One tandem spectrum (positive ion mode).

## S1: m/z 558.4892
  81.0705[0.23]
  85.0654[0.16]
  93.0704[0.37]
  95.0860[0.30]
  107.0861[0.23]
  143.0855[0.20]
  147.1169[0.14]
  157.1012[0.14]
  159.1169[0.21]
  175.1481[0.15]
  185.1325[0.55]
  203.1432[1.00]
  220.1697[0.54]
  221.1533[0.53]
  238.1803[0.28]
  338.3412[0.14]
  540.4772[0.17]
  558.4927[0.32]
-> Tentative formulas, best first: C36H64NO3+ (86% of fragment height). Top candidate: [M+H]+ of C36H63NO3. Assuming C36H64NO3+: fragments: 540.4772 C36H62NO2+, 238.1803 C14H24NO2+, 221.1533 C14H21O2+, 220.1697 C14H22NO+, 203.1432 C14H19O+, 185.1325 C14H17+, 175.1481 C13H19+, 159.1169 C12H15+, 157.1012 C12H13+, 147.1169 C11H15+, 143.0855 C11H11+, 107.0861 C8H11+, 95.0860 C7H11+, 93.0704 C7H9+, 85.0654 C5H9O+, 81.0705 C6H9+. Retention time: 15.0 min.

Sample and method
Study organism: Microbiota
Mass spectrometer: Q Exactive
Run details: method: Q Exactive; material: coral reef dissolved organic matter
Project: 190325 TX CU18 MCSMAC MeOH H20 FA
MassIVE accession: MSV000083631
